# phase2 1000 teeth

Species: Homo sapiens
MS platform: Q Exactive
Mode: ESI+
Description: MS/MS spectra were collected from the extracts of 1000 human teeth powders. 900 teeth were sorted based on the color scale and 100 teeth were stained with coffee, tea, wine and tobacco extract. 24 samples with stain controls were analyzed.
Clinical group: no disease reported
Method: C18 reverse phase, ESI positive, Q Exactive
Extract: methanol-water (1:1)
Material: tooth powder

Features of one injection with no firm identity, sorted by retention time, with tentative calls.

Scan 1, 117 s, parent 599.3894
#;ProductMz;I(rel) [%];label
1;599.389;100;C31H55N2O9+ precursor
2;499.301;11;C25H43N2O8+ (C6H12O lost)
3;385.269;9;C20H37N2O5+
4;302.195;10;C15H28NO5+
5;298.200;39;C16H28NO4+
6;285.180;13;C14H25N2O4+
7;245.149;5;C11H21N2O4+
8;242.138;7;C12H20NO4+
9;227.139;6;C11H19N2O3+
10;216.123;98;C10H18NO4+
11;202.107;16;C9H16NO4+
12;184.169;70;C11H22NO+
13;166.159;10;C11H20N+
14;159.065;24;C7H11O4+
15;123.117;30;C9H15+
16;115.039;7;C5H7O3+
17;102.091;8;C5H12NO+
18;99.044;5;C5H7O2+
19;84.081;42;C5H10N+
20;81.070;9;C6H9+
Ion formula probably C31H55N2O9+. Estimated probability 0.67.

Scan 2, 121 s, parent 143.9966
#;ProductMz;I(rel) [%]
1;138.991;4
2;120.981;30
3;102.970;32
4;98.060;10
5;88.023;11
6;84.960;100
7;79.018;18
Reads as calcium adduct ion (CaC3H6NO3+). Estimated probability 0.58.

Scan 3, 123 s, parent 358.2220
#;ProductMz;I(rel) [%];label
1;358.222;34;C18H32NO6+ precursor
2;170.118;5;C9H16NO2+ (C9H16O4 lost)
3;144.102;100;C7H14NO2+
4;123.117;26;C9H15+
5;115.039;6;C5H7O3+
6;104.070;5;C4H10NO2+
7;87.044;44;C4H7O2+
8;81.070;10;C6H9+
Likely formula C18H31NO6 ([M+H]+, ion C18H32NO6+). Estimated probability 0.71.

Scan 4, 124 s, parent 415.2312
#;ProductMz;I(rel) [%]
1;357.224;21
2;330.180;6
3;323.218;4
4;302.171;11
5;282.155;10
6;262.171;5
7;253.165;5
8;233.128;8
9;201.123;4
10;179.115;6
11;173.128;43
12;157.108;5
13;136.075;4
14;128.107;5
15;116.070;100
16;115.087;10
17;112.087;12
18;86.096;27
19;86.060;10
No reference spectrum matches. Formula: undetermined. Small ions: 116.070 C5H10NO2+, 115.087 C5H11N2O+, 86.096 C5H12N+, 86.060 C4H8NO+. Possible markers: 86.096 (leucine or isoleucine immonium).

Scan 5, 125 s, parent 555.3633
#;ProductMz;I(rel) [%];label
1;555.363;100;C29H51N2O8+ precursor
2;423.321;32;C24H43N2O4+ (C5H8O4 lost)
3;416.227;4;C20H34NO8+ (C9H17N lost)
4;341.243;12;C18H33N2O4+
5;298.200;60;C16H28NO4+
6;242.137;5;C12H20NO4+
7;216.123;38;C10H18NO4+
8;202.107;9;C9H16NO4+
9;166.159;27;C11H20N+
10;159.065;12;C7H11O4+
11;140.143;34;C9H18N+
12;123.117;36;C9H15+
13;115.039;7;C5H7O3+
14;110.096;6;C7H12N+
15;102.091;4;C5H12NO+
16;84.081;73;C5H10N+
17;81.070;9;C6H9+
Likely formula C29H50N2O8 ([M+H]+, ion C29H51N2O8+). Estimated probability 0.88.

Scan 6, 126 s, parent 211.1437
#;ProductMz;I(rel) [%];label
1;211.144;100;C11H19N2O2+ precursor
2;193.097;2;
3;183.148;13;C10H19N2O+ (CO lost)
4;149.060;29;
5;142.061;2;
6;138.127;6;C9H16N+ (C2H3NO2 lost)
7;114.091;2;C6H12NO+ (C5H7NO lost)
8;105.033;24;C7H5O+ (C4H14N2O lost)
9;98.060;22;C5H8NO+ (C6H11NO lost)
10;86.096;45;C5H12N+ (C6H7NO2 lost)
Tentatively Cyclo(proline-leucine), CC(C)CC1NC(=O)C2CCCN2C1=O or a related isomer (C11H18N2O2, [M+H]+). Estimated probability 0.68.
Chance of each structure for C11H18N2O2 [M+H]+: Cyclo(proline-leucine), CC(C)CC1NC(=O)C2CCCN2C1=O 0.68 | something else 0.32

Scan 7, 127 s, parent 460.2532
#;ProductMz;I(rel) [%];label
1;460.253;38;C22H38NO9+ precursor
2;272.148;5;C13H22NO5+ (C9H16O4 lost)
3;246.133;100;C11H20NO5+
4;216.123;16;C10H18NO4+
5;189.075;24;C8H13O5+
6;159.065;5;C7H11O4+
7;145.049;6;C6H9O4+
8;123.117;27;C9H15+
9;115.039;7;C5H7O3+
10;102.091;10;C5H12NO+
11;101.023;10;C4H5O3+
12;99.044;9;C5H7O2+
13;84.081;10;C5H10N+
14;81.070;10;C6H9+
Likely formula C22H37NO9 ([M+H]+, ion C22H38NO9+). Estimated probability 0.87.
Chance of each structure for C22H37NO9 [M+H]+: COC(=O)CCC(=O)OC1CC(C)(C)N(CCOC(=O)CCC(=O)OCCO)C(C)(C)C1 (in silico) 0.20 | something else 0.80

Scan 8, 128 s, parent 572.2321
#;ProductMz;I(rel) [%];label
1;572.231;100;C25H35N5NaO9+ precursor
2;554.221;6;C25H33N5NaO8+ (H2O lost)
3;515.211;10;
4;497.199;3;C23H30N4NaO7+ (C2H5NO2 lost)
5;469.206;14;
6;444.222;3;
7;416.228;3;
8;373.187;3;
9;352.147;10;
10;345.191;4;
11;334.135;7;
12;247.106;3;
13;226.118;13;C10H16N3O3+
14;219.111;2;C10H16N2NaO2+
15;169.097;7;C8H13N2O2+
16;141.102;5;C7H13N2O+
17;129.102;8;C6H13N2O+
18;128.032;3;C3H7NNaO3+
19;127.086;2;C6H11N2O+
20;120.080;5;C8H10N+
21;86.096;5;C5H12N+
22;86.060;4;C4H8NO+
Likely formula C25H35N5O9 ([M+Na]+, ion C25H35N5NaO9+). This scan alone may not settle the call. Estimated probability 0.82.

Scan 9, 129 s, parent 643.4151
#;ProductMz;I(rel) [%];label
1;643.417;100;C33H59N2O10+ precursor
2;429.296;9;C22H41N2O6+
3;346.224;3;C17H32NO6+
4;298.200;18;C16H28NO4+
5;260.149;5;C12H22NO5+
6;246.132;5;C11H20NO5+
7;242.138;3;C12H20NO4+
8;216.123;37;C10H18NO4+
9;202.107;3;C9H16NO4+
10;184.169;7;C11H22NO+
11;166.159;5;C11H20N+
12;159.065;13;C7H11O4+
13;146.117;51;C7H16NO2+
14;145.050;3;C6H9O4+
15;128.107;3;C7H14NO+
16;123.117;24;C9H15+
17;115.039;4;C5H7O3+
18;102.091;66;C5H12NO+
19;99.044;4;C5H7O2+
20;86.060;4;C4H8NO+
21;84.081;30;C5H10N+
22;81.070;8;C6H9+
Ion formula probably C33H59N2O10+. Estimated probability 0.59.

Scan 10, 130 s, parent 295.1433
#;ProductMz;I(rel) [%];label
1;295.143;100;C18H19N2O2+ precursor
2;267.112;7;C16H15N2O2+ (C2H4 lost)
3;266.104;21;C16H14N2O2+•
4;265.097;2;C16H13N2O2+ (C2H6 lost)
5;250.153;1;
6;245.149;2;
7;227.139;2;
8;222.091;1;C15H12NO+ (C3H7NO lost)
9;216.123;5;
10;202.107;12;
11;184.133;2;
12;159.065;3;
13;157.076;4;C10H9N2+ (C8H10O2 lost)
14;145.049;5;
15;144.068;3;C9H8N2+•
16;143.094;8;
17;123.117;9;
18;102.091;2;C5H12NO+ (C13H7NO lost)
19;99.044;2;C5H7O2+ (C13H12N2 lost)
20;85.065;2;C5H9O+
21;84.081;4;C5H10N+
22;81.070;6;C6H9+
Likely formula C18H18N2O2 ([M+H]+, ion C18H19N2O2+). Estimated probability 0.81.

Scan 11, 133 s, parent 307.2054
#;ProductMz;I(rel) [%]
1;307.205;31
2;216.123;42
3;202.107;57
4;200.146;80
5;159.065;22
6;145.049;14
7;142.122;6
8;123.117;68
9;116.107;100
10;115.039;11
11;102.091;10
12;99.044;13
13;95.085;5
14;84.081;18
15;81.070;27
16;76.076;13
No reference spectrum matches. Formula: undetermined. Small ions: 123.117 C9H15+, 95.085 C7H11+, 84.081 C5H10N+, 81.070 C6H9+, 76.076 C3H10NO+. Possible markers: 84.081 (lysine or pipecolate immonium).

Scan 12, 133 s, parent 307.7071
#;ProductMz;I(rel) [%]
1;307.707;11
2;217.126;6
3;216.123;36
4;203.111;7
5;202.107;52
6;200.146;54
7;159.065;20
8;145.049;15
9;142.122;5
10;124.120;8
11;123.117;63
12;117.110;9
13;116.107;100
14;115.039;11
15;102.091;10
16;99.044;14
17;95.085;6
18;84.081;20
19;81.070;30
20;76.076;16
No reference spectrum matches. Formula: undetermined. Small ions: 95.085 C7H11+, 84.081 C5H10N+, 81.070 C6H9+, 76.076 C3H10NO+. Possible markers: 84.081 (lysine or pipecolate immonium).

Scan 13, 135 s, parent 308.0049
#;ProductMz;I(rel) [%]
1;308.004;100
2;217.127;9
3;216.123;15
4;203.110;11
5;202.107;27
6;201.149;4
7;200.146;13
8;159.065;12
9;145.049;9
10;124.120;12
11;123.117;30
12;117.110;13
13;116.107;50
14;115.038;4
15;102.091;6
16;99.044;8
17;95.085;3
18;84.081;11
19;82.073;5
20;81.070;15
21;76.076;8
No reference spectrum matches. Formula: undetermined. Small ions: 115.038 C5H7O3+, 95.085 C7H11+, 84.081 C5H10N+, 81.070 C6H9+, 76.076 C3H10NO+. Possible markers: 84.081 (lysine or pipecolate immonium).

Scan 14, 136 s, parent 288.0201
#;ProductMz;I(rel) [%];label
1;288.020;31;C10H11ClN3O3S+ precursor
2;159.010;13;C6H7O3S+ (C4H4ClN3 lost)
3;158.007;10;
4;157.015;100;
5;156.011;79;C6H6NO2S+ (C4H5ClN2O lost)
6;132.014;6;
7;110.060;4;C6H8NO+ (C4H3ClN2O2S lost)
8;109.048;57;
9;108.044;53;C6H6NO+ (C4H5ClN2O2S lost)
10;93.053;6;
11;92.049;6;C6H6N+ (C4H5ClN2O3S lost)
[M+H]+ of C10H10ClN3O3S, probably Cc1onc(NS(=O)(=O)c2ccc(N)cc2)c1Cl. Estimated probability 0.73.
Chance of each structure for C10H10ClN3O3S [M+H]+: Cc1onc(NS(=O)(=O)c2ccc(N)cc2)c1Cl 0.73 | something else 0.27

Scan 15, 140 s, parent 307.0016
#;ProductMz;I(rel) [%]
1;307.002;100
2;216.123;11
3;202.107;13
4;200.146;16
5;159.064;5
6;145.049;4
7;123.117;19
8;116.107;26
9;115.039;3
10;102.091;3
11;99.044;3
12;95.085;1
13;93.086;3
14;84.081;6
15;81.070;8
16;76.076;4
Composition C10H9ClN4NaO2S+; not identified further. Another ion of the same compound would help confirm this.

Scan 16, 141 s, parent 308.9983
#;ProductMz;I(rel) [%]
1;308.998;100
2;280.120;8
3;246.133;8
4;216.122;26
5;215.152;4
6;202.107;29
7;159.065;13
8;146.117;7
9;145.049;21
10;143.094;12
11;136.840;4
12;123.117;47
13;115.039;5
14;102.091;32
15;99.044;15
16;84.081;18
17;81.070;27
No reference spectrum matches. Formula: undetermined. Small ions: 115.039 C5H7O3+, 84.081 C5H10N+, 81.070 C6H9+. Possible markers: 84.081 (lysine or pipecolate immonium).

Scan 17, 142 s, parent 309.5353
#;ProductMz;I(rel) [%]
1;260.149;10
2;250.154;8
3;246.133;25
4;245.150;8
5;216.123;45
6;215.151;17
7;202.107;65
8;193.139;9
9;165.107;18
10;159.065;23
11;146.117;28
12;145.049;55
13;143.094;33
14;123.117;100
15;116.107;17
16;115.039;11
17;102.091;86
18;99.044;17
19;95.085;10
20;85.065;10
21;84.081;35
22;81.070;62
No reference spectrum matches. Formula: undetermined. Small ions: 95.085 C7H11+, 84.081 C5H10N+, 81.070 C6H9+. Possible markers: 84.081 (lysine or pipecolate immonium).

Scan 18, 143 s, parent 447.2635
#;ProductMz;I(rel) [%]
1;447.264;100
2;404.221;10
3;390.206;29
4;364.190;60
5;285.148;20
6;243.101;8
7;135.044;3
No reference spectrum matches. Formula candidates: C28H35N2O3+ (95% of fragment height). The first would be C28H34N2O3 as [M+H]+. If C28H35N2O3+: fragments: 404.221 C26H30NO3+, 390.206 C25H28NO3+, 364.190 C23H26NO3+, 285.148 C18H21O3+, 243.101 C15H15O3+, 135.044 C8H7O2+.

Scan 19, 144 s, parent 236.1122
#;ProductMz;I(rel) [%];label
1;195.108;4;
2;195.088;16;
3;159.065;100;C7H11O4+ (C2H7NO2 lost)
4;153.039;4;C4H9O6+ (C5H9N lost)
5;138.127;30;
6;137.969;4;
7;113.059;5;C6H9O2+ (C3H9NO4 lost)
Tentatively triacetin, CC(=O)OCC(COC(C)=O)OC(C)=O or a related isomer (C9H14O6, [M+NH4]+). Estimated probability 0.52.
Chance of each structure for C9H14O6 [M+NH4]+: triacetin, CC(=O)OCC(COC(C)=O)OC(C)=O 0.50 | something else 0.50

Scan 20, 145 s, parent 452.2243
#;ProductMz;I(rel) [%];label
1;452.225;24;C21H35NNaO8+ precursor
2;298.200;100;
3;166.159;35;C11H20N+
4;123.117;28;C9H15+
5;110.096;6;C7H12N+
6;84.081;75;C5H10N+
7;81.070;4;C6H9+
Tentatively COC(=O)CCC(=O)OCCN1C(C)(C)CC(OC(=O)CCC(=O)OC)CC1(C)C (C21H35NO8, [M+Na]+). Estimated probability 0.52.
Chance of each structure for C21H35NO8 [M+Na]+: COC(=O)CCC(=O)OCCN1C(C)(C)CC(OC(=O)CCC(=O)OC)CC1(C)C 0.52 | something else 0.48

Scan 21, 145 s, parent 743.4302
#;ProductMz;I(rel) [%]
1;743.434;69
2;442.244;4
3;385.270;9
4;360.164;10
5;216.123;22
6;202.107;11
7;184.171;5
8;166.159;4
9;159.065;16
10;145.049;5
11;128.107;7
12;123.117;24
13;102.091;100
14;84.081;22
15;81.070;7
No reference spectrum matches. Formula: undetermined. Small ions: 123.117 C9H15+, 84.081 C5H10N+, 81.070 C6H9+. Possible markers: 84.081 (lysine or pipecolate immonium).

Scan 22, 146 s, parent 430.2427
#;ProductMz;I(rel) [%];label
1;430.243;32;C21H36NO8+ precursor
2;242.138;5;C12H20NO4+ (C9H16O4 lost)
3;216.123;100;C10H18NO4+
4;176.091;4;C7H14NO4+
5;159.065;33;C7H11O4+
6;123.117;25;C9H15+
7;115.039;14;C5H7O3+
8;102.091;9;C5H12NO+
9;99.044;8;C5H7O2+
10;84.081;8;C5H10N+ tetrahydropyridinium (piperidine type)
11;81.070;10;C6H9+
[M+H]+ of C21H35NO8, probably COC(=O)CCC(=O)OCCN1C(C)(C)CC(OC(=O)CCC(=O)OC)CC1(C)C. Class: Carboxylic acids and derivatives. Estimated probability 0.78.
Chance of each structure for C21H35NO8 [M+H]+: COC(=O)CCC(=O)OCCN1C(C)(C)CC(OC(=O)CCC(=O)OC)CC1(C)C 0.78 | something else 0.22
